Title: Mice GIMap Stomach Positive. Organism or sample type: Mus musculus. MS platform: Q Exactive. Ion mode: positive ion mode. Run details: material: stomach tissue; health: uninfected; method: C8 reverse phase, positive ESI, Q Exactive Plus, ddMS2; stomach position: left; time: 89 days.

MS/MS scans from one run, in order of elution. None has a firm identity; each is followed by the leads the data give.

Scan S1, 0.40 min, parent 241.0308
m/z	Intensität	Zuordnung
58.0654	0.257	C3H8N+
61.0398	0.308
74.0059	0.384	C2H4NS+
74.0236	0.681	C2H4NO2+
84.0807	0.219	C5H10N+
120.0113	1.000	C3H6NO2S+
122.0269	0.417	C3H8NO2S+
128.0317	0.314
151.9834	0.805	C3H6NO2S2+ (loss of C3H7NO2)
241.0309	0.526	precursor
Annotation: [M+H]+ of C6H12N2O4S2, probably Cystine, NC(CSSCC(N)C(=O)O)C(=O)O. Class: Carboxylic acids and derivatives.
Ranked candidates for C6H12N2O4S2 [M+H]+: Cystine, NC(CSSCC(N)C(=O)O)C(=O)O: 84%; NC(CSSCC(N)C(=O)O)OC=O: 4%; other: 12%

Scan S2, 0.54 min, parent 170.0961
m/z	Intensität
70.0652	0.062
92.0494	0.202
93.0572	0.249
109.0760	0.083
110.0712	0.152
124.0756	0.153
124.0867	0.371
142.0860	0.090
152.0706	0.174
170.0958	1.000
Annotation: The ion is C12H12N+.

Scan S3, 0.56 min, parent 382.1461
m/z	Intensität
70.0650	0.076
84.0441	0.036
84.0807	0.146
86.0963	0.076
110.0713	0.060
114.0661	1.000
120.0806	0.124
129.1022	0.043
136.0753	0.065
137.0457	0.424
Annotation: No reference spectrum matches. Candidate ion formulas, none certain: C14H20N7O6+ (96% of fragment height). By mass alone: 137.0457 C5H5N4O+, 136.0753 C8H10NO+, 120.0806 C8H10N+, 114.0661 C4H8N3O+, 110.0713 C5H8N3+, 86.0963 C5H12N+, 84.0807 C5H10N+, 70.0650 C4H8N+.

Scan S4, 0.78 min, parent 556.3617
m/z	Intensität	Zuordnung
70.0651	0.150	C4H8N+
83.0602	0.082
95.0604	0.063
110.0711	1.000
120.0806	0.875	C8H10N+
149.0232	0.662	C8H5O3+
166.0858	0.299	C9H12NO2+
178.1334	0.193
223.1553	0.181
251.1489	0.336	C11H23O6+
Annotation: Best ion formula, uncertain: C33H50NO6+.

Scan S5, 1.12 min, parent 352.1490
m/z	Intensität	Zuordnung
70.0651	0.182	C4H8N+
72.0808	0.167	C4H10N+
84.0443	0.206	C4H6NO+
84.0807	0.156	C5H10N+
86.0964	0.133	C5H12N+
110.0713	0.169	C5H8N3+
120.0807	1.000	C8H10N+
136.0756	0.129	C8H10NO+
187.0711	0.074	C7H11N2O4+
223.1077	0.111	C11H15N2O3+
Annotation: Ion C16H22N3O6+, likely [M+H]+ of C16H21N3O6; structure open.
Ranked candidates for C16H21N3O6 [M+H]+: Gly-Phe-Glu, NCC(=O)NC(Cc1ccccc1)C(=O)NC(CCC(=O)O)C(=O)O: 7%; Phe-Glu-Gly, NC(Cc1ccccc1)C(=O)NC(CCC(=O)O)C(=O)NCC(=O)O: 4%; other: 89%

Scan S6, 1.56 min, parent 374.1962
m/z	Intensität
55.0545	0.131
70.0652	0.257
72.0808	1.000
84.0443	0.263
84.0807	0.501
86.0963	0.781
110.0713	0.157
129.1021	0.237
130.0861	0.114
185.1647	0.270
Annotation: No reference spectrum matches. Candidate ion formulas, none certain: C14H28N7O3S+ (93% of fragment height). By mass alone: 130.0861 C6H12NO2+, 129.1021 C6H13N2O+, 110.0713 C5H8N3+, 86.0963 C5H12N+, 84.0807 C5H10N+, 84.0443 C4H6NO+, 72.0808 C4H10N+, 70.0652 C4H8N+, 55.0545 C4H7+. Possible markers: 110.0713 (histidine immonium), 86.0963 (leucine or isoleucine immonium), 84.0807 (lysine or pipecolate immonium).

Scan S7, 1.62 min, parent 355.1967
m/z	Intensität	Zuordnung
70.0651	1.000	C4H8N+
81.0700	0.069	C6H9+
95.0854	0.082	C7H11+
116.0705	0.261	C5H10NO2+
141.1021	0.419	C7H13N2O+
169.0970	0.373	C8H13N2O2+
187.1074	0.190	C8H15N2O3+
240.1338	0.277	C11H18N3O3+
284.1604	0.070	C13H22N3O4+ (loss of C3H5NO)
355.1971	0.274	precursor
Annotation: Likely CC(N)C(=O)N1CCCC1C(=O)NC(C)C(=O)N1CCCC1C(=O)O or a close isomer (C16H26N4O5, [M+H]+). Class: Polypeptides.
Ranked candidates for C16H26N4O5 [M+H]+: CC(N)C(=O)N1CCCC1C(=O)NC(C)C(=O)N1CCCC1C(=O)O: 76%; other: 24%

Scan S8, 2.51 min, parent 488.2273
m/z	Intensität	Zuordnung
70.0651	1.000	C4H8N+
72.0807	0.094	C4H10N+
86.0963	0.272	C5H12N+
130.0650	0.185	C9H8N+
159.0913	0.250	C10H11N2+
170.0597	0.244	C11H8NO+
188.0706	0.118	C11H10NO2+
302.1493	0.253	C16H20N3O3+
471.2018	0.090	C27H27N4O4+ (loss of NH3)
488.2276	0.168	precursor
Annotation: Likely NC(Cc1c[nH]c2ccccc12)C(=O)N1CCCC1C(=O)NC(Cc1c[nH]c2ccccc12)C(=O)O or a close isomer (C27H29N5O4, [M+H]+).
Ranked candidates for C27H29N5O4 [M+H]+: NC(Cc1c[nH]c2ccccc12)C(=O)N1CCCC1C(=O)NC(Cc1c[nH]c2ccccc12)C(=O)O: 72%; other: 28%

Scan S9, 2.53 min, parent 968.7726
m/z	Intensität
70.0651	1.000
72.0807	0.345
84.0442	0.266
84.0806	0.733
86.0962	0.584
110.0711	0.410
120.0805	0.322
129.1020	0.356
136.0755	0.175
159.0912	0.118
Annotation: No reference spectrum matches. Formula: undetermined. By mass alone: 159.0912 C10H11N2+, 136.0755 C8H10NO+, 129.1020 C6H13N2O+, 120.0805 C8H10N+, 110.0711 C5H8N3+, 86.0962 C5H12N+, 84.0806 C5H10N+, 84.0442 C4H6NO+, 72.0807 C4H10N+, 70.0651 C4H8N+. Possible markers: 136.0755 (tyrosine immonium), 120.0805 (phenylalanine immonium), 110.0711 (histidine immonium).

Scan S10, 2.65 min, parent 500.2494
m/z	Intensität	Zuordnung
105.0696	0.193	C8H9+
126.0217	0.645
128.0175	0.535
151.0750	0.713	C9H11O2+
209.1321	0.186	C16H17+
289.1792	0.388	C18H25O3+
337.2517	0.340
339.2589	0.228
464.2701	1.000
482.2785	0.220
Annotation: Best ion formula, uncertain: C24H38NO10+. This spectrum alone may not be enough to confirm it.

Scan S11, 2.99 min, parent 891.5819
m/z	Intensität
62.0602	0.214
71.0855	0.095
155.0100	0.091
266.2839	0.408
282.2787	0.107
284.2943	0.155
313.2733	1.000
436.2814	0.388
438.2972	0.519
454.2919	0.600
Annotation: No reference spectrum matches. Formula: undetermined. By mass alone: 71.0855 C5H11+, 62.0602 C2H8NO+.

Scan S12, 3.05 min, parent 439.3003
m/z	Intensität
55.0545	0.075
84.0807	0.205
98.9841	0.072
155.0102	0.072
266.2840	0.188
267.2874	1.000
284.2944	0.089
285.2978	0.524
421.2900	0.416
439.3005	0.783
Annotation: The ion is C21H45NO6P+. What was isolated is the M+1 isotope of that ion.

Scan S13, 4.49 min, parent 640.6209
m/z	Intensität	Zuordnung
57.0702	0.265	C4H9+
60.0445	1.000	C2H6NO+
69.0697	0.130	C5H9+
71.0854	0.130	C5H11+
81.0697	0.165	C6H9+
95.0853	0.148	C7H11+
264.2681	0.356	C18H34N+
282.2785	0.391	C18H36NO+
300.2896	0.217	C18H38NO2+
622.6111	0.579	C40H80NO3+ (loss of H2O)
Annotation: A weak lead: Cer 40:0;O3, C40H81NO4, [M+H]+.

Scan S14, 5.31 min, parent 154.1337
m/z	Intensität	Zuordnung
70.0651	0.350	C4H8N+ (loss of C4H8N2)
72.0807	0.496	C4H10N+ (loss of C4H6N2)
97.0760	0.310	C5H9N2+ (loss of C3H7N)
98.0712	0.256	C4H8N3+ (loss of C4H8)
98.9840	0.200
109.0760	0.164	C6H9N2+ (loss of C2H7N)
111.0915	0.176	C6H11N2+ (loss of C2H5N)
112.0869	0.395	C5H10N3+ (loss of C3H6)
114.1025	1.000	C5H12N3+ (loss of C3H4)
138.1022	0.354	C7H12N3+ (loss of CH4)
Annotation: The ion is C8H16N3+. This scan alone may not settle the call.

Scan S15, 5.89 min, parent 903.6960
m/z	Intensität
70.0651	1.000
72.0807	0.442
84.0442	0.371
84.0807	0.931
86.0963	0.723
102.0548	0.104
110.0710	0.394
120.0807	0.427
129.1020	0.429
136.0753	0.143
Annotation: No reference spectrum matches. Formula: undetermined. By mass alone: 136.0753 C8H10NO+, 129.1020 C6H13N2O+, 120.0807 C8H10N+, 110.0710 C5H8N3+, 102.0548 C4H8NO2+, 86.0963 C5H12N+, 84.0807 C5H10N+, 84.0442 C4H6NO+, 72.0807 C4H10N+, 70.0651 C4H8N+. Possible markers: 120.0807 (phenylalanine immonium), 110.0710 (histidine immonium), 86.0963 (leucine or isoleucine immonium).

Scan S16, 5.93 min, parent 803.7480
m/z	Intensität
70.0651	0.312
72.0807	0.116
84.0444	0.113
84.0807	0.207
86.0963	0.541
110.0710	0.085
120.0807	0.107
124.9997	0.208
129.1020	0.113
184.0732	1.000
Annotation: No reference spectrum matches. Formula: undetermined. By mass alone: 129.1020 C6H13N2O+, 120.0807 C8H10N+, 110.0710 C5H8N3+, 86.0963 C5H12N+, 84.0807 C5H10N+, 84.0444 C4H6NO+, 72.0807 C4H10N+, 70.0651 C4H8N+. Possible markers: 84.0807 (lysine or pipecolate immonium), 70.0651 (proline immonium).

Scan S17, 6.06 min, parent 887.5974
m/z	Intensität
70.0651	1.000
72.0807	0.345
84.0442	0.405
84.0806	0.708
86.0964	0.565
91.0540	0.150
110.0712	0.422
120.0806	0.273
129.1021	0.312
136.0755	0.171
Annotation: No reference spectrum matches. Formula: undetermined. By mass alone: 136.0755 C8H10NO+, 129.1021 C6H13N2O+, 120.0806 C8H10N+, 110.0712 C5H8N3+, 91.0540 C7H7+, 86.0964 C5H12N+, 84.0806 C5H10N+, 84.0442 C4H6NO+, 72.0807 C4H10N+, 70.0651 C4H8N+. Possible markers: 136.0755 (tyrosine immonium), 120.0806 (phenylalanine immonium), 110.0712 (histidine immonium).

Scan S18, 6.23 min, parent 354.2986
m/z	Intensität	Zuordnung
60.0445	0.216	C2H6NO+
67.0543	0.107	C5H7+
69.0696	0.200	C5H9+
72.0807	0.195	C4H10N+
81.0698	0.115	C6H9+
83.0853	0.112	C6H11+
95.0854	0.099	C7H11+
280.2643	0.116
312.2897	0.302	C19H38NO2+ (loss of C2H2O)
354.2997	1.000	precursor
Annotation: The ion is C21H40NO3+. This scan alone may not settle the call.

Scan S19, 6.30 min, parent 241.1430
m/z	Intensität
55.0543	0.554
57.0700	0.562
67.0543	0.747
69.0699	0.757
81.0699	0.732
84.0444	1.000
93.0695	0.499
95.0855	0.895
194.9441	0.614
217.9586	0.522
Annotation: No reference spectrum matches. Formula: undetermined. Mass differences fit C6H10O4 to 95.0855. By mass alone: 95.0855 C7H11+, 93.0695 C7H9+, 81.0699 C6H9+, 69.0699 C5H9+, 67.0543 C5H7+, 57.0700 C4H9+, 55.0543 C4H7+.

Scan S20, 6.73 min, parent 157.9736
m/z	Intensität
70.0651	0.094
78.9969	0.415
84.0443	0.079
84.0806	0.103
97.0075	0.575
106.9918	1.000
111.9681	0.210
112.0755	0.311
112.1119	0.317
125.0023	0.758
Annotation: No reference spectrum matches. Formula: undetermined. Mass differences fit CH2O2 to 111.9681.
